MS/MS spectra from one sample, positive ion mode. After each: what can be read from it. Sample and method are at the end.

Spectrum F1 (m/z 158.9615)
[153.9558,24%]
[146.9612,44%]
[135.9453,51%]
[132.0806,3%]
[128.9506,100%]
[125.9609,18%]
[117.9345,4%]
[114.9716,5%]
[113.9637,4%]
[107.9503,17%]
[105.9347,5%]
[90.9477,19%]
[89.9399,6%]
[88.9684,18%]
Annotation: Likely inorganic or metal-containing ion. (p = 0.80). RT = 38 s

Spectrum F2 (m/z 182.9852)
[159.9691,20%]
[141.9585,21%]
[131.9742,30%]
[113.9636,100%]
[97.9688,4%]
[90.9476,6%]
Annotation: Likely inorganic or metal-containing ion. (p = 0.80). RT = 62 s

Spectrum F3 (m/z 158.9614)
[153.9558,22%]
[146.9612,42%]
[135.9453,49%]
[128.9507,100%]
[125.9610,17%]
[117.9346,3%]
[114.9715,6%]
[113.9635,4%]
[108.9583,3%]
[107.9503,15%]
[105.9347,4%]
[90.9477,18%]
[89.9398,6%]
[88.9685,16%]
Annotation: Likely inorganic or metal-containing ion. (p = 0.80). RT = 94 s

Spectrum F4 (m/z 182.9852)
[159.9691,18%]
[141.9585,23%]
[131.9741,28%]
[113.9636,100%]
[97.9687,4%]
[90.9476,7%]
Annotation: Likely inorganic or metal-containing ion. (p = 0.80). RT = 98 s

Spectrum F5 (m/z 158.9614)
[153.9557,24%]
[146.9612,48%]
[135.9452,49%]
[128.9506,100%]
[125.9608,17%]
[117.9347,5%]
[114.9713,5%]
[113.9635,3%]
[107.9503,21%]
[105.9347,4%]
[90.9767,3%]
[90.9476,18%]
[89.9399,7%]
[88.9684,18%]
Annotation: Likely inorganic or metal-containing ion. (p = 0.80). RT = 114 s

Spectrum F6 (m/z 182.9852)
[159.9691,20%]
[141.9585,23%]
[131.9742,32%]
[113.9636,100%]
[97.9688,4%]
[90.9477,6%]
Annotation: Likely inorganic or metal-containing ion. (p = 0.80). RT = 118 s

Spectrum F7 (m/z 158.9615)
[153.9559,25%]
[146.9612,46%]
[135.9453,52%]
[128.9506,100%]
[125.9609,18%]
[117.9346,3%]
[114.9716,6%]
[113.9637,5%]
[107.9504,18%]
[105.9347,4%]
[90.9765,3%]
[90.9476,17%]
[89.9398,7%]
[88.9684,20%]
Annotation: Likely inorganic or metal-containing ion. (p = 0.80). RT = 135 s

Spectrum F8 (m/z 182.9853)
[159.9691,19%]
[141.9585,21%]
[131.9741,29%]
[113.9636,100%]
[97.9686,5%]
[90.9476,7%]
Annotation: Likely inorganic or metal-containing ion. (p = 0.80). RT = 139 s

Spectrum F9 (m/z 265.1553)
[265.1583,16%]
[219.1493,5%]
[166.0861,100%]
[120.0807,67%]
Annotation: Tentative composition C14H21N2O3+. Likely class: Carboxylic acids and derivatives. (p = 0.80). RT = 156 s.
Possible structures for C14H20N2O3 [M+H]+ (probability): 2-(5-aminopentanoylamino)-3-phenylpropanoic acid, NCCCCC(=O)NC(Cc1ccccc1)C(=O)O: 27%; 2-(butan-2-ylcarbamoylamino)-3-phenylpropanoic acid, CCC(C)NC(=O)NC(Cc1ccccc1)C(=O)O: 6%; Valylphenylalanine, CC(C)C(N)C(=O)NC(Cc1ccccc1)C(=O)O: 4%; none of these: 63%
Annotated peaks: m/z 120.0807 C8H10N+; m/z 166.0861 C9H12NO2+; m/z 219.1493 C13H19N2O+

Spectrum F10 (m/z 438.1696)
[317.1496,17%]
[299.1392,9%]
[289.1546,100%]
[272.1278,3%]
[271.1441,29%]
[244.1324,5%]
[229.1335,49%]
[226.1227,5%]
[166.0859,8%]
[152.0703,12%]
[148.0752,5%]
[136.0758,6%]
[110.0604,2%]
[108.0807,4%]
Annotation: Candidate ion formulas, none certain: C20H28N3O6S+ (96% of fragment height). If right, neutral C20H27N3O6S, [M+H]+. Assuming C20H28N3O6S+: fragment formulas: 317.1496 C17H21N2O4+, 299.1392 C17H19N2O3+, 289.1546 C16H21N2O3+, 271.1441 C16H19N2O2+, 244.1324 C15H18NO2+, 229.1335 C14H17N2O+, 166.0859 C9H12NO2+, 152.0703 C8H10NO2+, 148.0752 C9H10NO+, 136.0758 C8H10NO+. RT = 157 s

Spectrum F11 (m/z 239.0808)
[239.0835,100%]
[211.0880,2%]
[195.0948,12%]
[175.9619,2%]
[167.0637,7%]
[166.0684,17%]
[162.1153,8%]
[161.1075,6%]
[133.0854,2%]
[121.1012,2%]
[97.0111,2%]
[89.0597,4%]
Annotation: By mass alone: 161.1075 C10H13N2+, 89.0597 C4H9O2+. RT = 158 s

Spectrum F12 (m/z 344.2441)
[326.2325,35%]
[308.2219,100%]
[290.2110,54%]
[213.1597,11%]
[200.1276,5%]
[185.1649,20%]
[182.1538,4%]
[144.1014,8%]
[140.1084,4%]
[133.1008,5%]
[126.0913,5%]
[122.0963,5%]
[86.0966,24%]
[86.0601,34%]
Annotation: Tentative composition C18H34NO5+. (p = 0.78). RT = 160 s.
Annotated peaks: m/z 86.0601 C4H8NO+; m/z 86.0966 C5H12N+; m/z 122.0963 C8H12N+; m/z 126.0913 C7H12NO+; m/z 133.1008 C10H13+; m/z 144.1014 C7H14NO2+; m/z 200.1276 C10H18NO3+; m/z 290.2110 C18H28NO2+; m/z 308.2219 C18H30NO3+; m/z 326.2325 C18H32NO4+

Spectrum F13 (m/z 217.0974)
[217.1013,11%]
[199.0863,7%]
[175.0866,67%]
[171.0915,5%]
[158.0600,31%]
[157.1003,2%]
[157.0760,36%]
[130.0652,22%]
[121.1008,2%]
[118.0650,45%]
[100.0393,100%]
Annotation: Likely N-Acetyl-beta-oxotryptamine, CC(=O)NCC(=O)c1c[nH]c2ccccc12 (C12H12N2O2, [M+H]+). Likely class: Indoles and derivatives. (p = 0.70). RT = 160 s.
Possible structures for C12H12N2O2 [M+H]+ (probability): N-Acetyl-beta-oxotryptamine, CC(=O)NCC(=O)c1c[nH]c2ccccc12: 70%; N-[(1S)-1-(1H-indol-3-yl)-2-oxoethyl]acetamide, CC(=O)NC(C=O)c1c[nH]c2ccccc12: 4%; none of these: 26%
Annotated peaks: m/z 100.0393 C4H6NO2+; m/z 118.0650 C8H8N+; m/z 130.0652 C9H8N+ indolylmethyl (quinolinium); m/z 157.0760 C10H9N2+; m/z 158.0600 C10H8NO+; m/z 171.0915 C11H11N2+; m/z 175.0866 C10H11N2O+; m/z 199.0863 C12H11N2O+

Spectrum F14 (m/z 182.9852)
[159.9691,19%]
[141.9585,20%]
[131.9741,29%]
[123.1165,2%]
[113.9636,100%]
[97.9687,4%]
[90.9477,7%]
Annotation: Likely inorganic or metal-containing ion. (p = 0.80). RT = 164 s

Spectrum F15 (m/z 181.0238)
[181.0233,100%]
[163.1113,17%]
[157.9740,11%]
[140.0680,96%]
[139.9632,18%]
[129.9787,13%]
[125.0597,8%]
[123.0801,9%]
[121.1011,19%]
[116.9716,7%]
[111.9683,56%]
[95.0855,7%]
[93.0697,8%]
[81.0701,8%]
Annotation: Unassigned. RT = 168 s

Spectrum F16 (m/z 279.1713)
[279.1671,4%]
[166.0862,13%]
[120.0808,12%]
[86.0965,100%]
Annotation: Tentatively H-Leu-Phe-OH, CC(C)CC(N)C(=O)NC(Cc1ccccc1)C(=O)O or a related isomer (C15H22N2O3, [M+H]+). Likely class: Carboxylic acids and derivatives. (p = 0.52). RT = 171 s.
Possible structures for C15H22N2O3 [M+H]+ (probability): H-Leu-Phe-OH, CC(C)CC(N)C(=O)NC(Cc1ccccc1)C(=O)O: 52%; H-Ile-Phe, CCC(C)C(N)C(=O)NC(Cc1ccccc1)C(=O)O: 6%; none of these: 42%
Annotated peaks: m/z 86.0965 C5H12N+; m/z 120.0808 C8H10N+; m/z 166.0862 C9H12NO2+; m/z 279.1671 C15H23N2O3+ precursor

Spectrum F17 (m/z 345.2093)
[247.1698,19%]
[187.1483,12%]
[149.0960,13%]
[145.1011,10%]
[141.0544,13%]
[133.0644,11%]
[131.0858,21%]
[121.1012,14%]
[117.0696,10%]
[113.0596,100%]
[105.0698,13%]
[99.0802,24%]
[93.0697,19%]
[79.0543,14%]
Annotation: Candidate ion formulas, none certain: C18H33O4S+ (100% of fragment height). If right, neutral C18H32O4S, [M+H]+. Assuming C18H33O4S+: assigned ions: 247.1698 C16H23O2+, 187.1483 C14H19+, 149.0960 C10H13O+, 145.1011 C11H13+, 141.0544 C7H9O3+, 133.0644 C9H9O+, 131.0858 C10H11+, 121.1012 C9H13+, 117.0696 C9H9+, 113.0596 C6H9O2+, 105.0698 C8H9+, 99.0802 C6H11O+, 93.0697 C7H9+, 79.0543 C6H7+. RT = 178 s

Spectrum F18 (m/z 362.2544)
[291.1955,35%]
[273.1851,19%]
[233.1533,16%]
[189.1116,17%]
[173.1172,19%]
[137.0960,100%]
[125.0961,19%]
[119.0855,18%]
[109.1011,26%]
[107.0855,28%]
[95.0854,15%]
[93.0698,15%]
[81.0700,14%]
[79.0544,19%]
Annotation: Tentatively delta14-9-PhytoF, CCC(O)C=CC(O)C1CC(O)C(CCCCCCCC(=O)O)O1 or a related isomer (C18H32O6, [M+NH4]+). Likely class: Fatty Acyls. (p = 0.56). RT = 180 s.
Possible structures for C18H32O6 [M+NH4]+ (probability): delta14-9-PhytoF, CCC(O)C=CC(O)C1CC(O)C(CCCCCCCC(=O)O)O1: 7%; delta14-10-PhytoF, CCC(O)C=CC1OC(C(O)CCCCCCCC(=O)O)CC1O: 5%; FA 18:2+4O, CCC(O)C1CC(O)C(C=CC(O)CCCCCCCC(=O)O)O1: 4%; delta10-13-PhytoF, CCC1OC(C(O)C=CC(O)CCCCCCCC(=O)O)CC1O: 3%; none of these: 81%
Annotated peaks: m/z 79.0544 C6H7+; m/z 81.0700 C6H9+; m/z 93.0698 C7H9+; m/z 95.0854 C7H11+; m/z 107.0855 C8H11+; m/z 109.1011 C8H13+; m/z 119.0855 C9H11+; m/z 125.0961 C8H13O+; m/z 137.0960 C9H13O+; m/z 173.1172 C9H17O3+; m/z 189.1116 C9H17O4+; m/z 233.1533 C15H21O2+; m/z 273.1851 C18H25O2+; m/z 291.1955 C18H27O3+

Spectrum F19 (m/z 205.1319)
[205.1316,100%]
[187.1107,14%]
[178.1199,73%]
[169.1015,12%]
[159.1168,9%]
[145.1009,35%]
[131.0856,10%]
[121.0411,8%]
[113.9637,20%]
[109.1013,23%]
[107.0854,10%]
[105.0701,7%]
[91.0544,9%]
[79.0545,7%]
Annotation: Tentative composition C10H18N2NaO+. This scan alone may not settle the call. (p = 0.66). RT = 181 s.
Annotated peaks: m/z 79.0545 C6H7+; m/z 91.0544 C7H7+; m/z 105.0701 C8H9+; m/z 107.0854 C8H11+; m/z 109.1013 C8H13+; m/z 131.0856 C10H11+; m/z 178.1199 C9H17NNaO+; m/z 205.1316 C10H18N2NaO+ precursor

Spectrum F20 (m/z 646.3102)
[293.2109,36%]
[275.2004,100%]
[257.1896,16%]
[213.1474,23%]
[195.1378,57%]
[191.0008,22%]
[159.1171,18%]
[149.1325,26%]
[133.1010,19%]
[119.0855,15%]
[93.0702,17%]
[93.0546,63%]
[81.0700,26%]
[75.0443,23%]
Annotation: Candidate ion formulas, none certain: C34H45N3NaO8+ (95% of fragment height). By mass alone: 159.1171 C12H15+, 149.1325 C11H17+, 133.1010 C10H13+, 119.0855 C9H11+, 93.0702 C7H9+, 93.0546 C3H9O3+, 81.0700 C6H9+, 75.0443 C3H7O2+. RT = 182 s

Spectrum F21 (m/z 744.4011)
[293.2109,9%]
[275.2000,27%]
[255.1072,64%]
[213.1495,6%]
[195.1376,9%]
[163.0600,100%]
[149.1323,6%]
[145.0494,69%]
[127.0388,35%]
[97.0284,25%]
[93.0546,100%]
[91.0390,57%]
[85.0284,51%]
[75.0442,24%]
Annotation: By mass alone: 163.0600 C6H11O5+, 149.1323 C11H17+, 127.0388 C6H7O3+, 97.0284 C5H5O2+, 93.0546 C3H9O3+, 91.0390 C3H7O3+, 85.0284 C4H5O2+, 75.0442 C3H7O2+. RT = 182 s

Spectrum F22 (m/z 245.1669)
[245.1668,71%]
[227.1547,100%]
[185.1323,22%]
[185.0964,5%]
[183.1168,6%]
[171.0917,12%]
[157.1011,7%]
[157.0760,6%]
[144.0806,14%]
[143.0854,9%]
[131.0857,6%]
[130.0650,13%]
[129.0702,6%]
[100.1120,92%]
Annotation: By mass alone: 131.0857 C10H11+, 129.0702 C10H9+, 100.1120 C6H14N+. RT = 182 s

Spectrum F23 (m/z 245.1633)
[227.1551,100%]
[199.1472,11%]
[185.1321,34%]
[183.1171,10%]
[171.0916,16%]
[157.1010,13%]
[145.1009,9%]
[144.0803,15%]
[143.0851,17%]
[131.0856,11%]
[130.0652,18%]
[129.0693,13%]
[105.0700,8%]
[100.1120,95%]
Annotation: By mass alone: 171.0916 C11H11N2+, 157.1010 C12H13+, 145.1009 C11H13+, 144.0803 C10H10N+, 143.0851 C11H11+, 131.0856 C10H11+, 130.0652 C9H8N+, 129.0693 C10H9+, 105.0700 C8H9+, 100.1120 C6H14N+. RT = 183 s

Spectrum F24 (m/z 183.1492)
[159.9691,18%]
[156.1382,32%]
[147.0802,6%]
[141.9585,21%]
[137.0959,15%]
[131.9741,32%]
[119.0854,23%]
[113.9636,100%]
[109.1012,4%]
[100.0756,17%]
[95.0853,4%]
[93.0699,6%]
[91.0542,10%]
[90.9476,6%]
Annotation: C10H19N2O+; most likely C10H18N2O as [M+H]+. No structure assigned. Much of the strong signal is not assigned to this ion. RT = 183 s

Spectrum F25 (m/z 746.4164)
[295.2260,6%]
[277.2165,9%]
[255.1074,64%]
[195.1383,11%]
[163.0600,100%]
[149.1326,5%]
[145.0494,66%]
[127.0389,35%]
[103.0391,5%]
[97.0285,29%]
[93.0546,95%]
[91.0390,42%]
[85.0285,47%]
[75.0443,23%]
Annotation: By mass alone: 163.0600 C6H11O5+, 149.1326 C11H17+, 127.0389 C6H7O3+, 97.0285 C5H5O2+, 93.0546 C3H9O3+, 91.0390 C3H7O3+, 85.0285 C4H5O2+, 75.0443 C3H7O2+. RT = 190 s

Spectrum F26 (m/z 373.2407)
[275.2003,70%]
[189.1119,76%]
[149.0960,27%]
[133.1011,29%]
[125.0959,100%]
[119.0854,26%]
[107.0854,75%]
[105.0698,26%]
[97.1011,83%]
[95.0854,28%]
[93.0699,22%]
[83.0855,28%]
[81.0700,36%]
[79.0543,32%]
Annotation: Candidate ion formulas, none certain: C20H37O4S+ (100% of fragment height). If right, neutral C20H36O4S, [M+H]+. Assuming C20H37O4S+: peaks explained: 275.2003 C18H27O2+, 189.1119 C9H17O4+, 149.0960 C10H13O+, 133.1011 C10H13+, 125.0959 C8H13O+, 119.0854 C9H11+, 107.0854 C8H11+, 105.0698 C8H9+, 97.1011 C7H13+, 95.0854 C7H11+, 93.0699 C7H9+, 83.0855 C6H11+, 81.0700 C6H9+, 79.0543 C6H7+. RT = 190 s

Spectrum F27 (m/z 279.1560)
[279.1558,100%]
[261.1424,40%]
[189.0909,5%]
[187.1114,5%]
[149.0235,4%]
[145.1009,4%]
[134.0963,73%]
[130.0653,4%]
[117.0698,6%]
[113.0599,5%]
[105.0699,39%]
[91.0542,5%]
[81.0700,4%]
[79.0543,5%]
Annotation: Composition C14H24NaO4+; not identified further. Another ion of the same compound would help confirm this. RT = 191 s

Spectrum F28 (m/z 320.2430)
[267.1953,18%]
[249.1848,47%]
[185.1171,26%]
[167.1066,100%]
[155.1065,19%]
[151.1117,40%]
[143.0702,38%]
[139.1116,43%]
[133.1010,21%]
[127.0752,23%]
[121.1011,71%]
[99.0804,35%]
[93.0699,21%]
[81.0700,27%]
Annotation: Tentatively the lipid FA 16:1;O3 (C16H30O5, [M+NH4]+). (p = 0.69). RT = 196 s.
Annotated peaks: m/z 81.0700 C6H9+; m/z 93.0699 C7H9+; m/z 99.0804 C6H11O+; m/z 121.1011 C9H13+; m/z 127.0752 C7H11O2+; m/z 133.1010 C10H13+; m/z 139.1116 C9H15O+; m/z 143.0702 C7H11O3+; m/z 151.1117 C10H15O+; m/z 155.1065 C9H15O2+; m/z 167.1066 C10H15O2+; m/z 249.1848 C16H25O2+; m/z 267.1953 C16H27O3+

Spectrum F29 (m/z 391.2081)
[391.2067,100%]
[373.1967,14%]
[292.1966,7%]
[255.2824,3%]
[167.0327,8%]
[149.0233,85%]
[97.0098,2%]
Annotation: Tentative composition C20H32NaO6+. (p = 0.67). RT = 198 s.
Annotated peaks: m/z 149.0233 C8H5O3+; m/z 391.2067 C20H32NaO6+ precursor

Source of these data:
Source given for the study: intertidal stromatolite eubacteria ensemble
MS platform: Q Exactive
Preparation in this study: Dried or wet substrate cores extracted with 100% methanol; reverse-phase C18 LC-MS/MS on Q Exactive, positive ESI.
This injection: core depth: bottom; material: stromatolite substrate core; method: C18 reverse phase, positive ESI, Q Exactive; extract: methanol (100%); time: day 2; setting: Middle of pool
Project: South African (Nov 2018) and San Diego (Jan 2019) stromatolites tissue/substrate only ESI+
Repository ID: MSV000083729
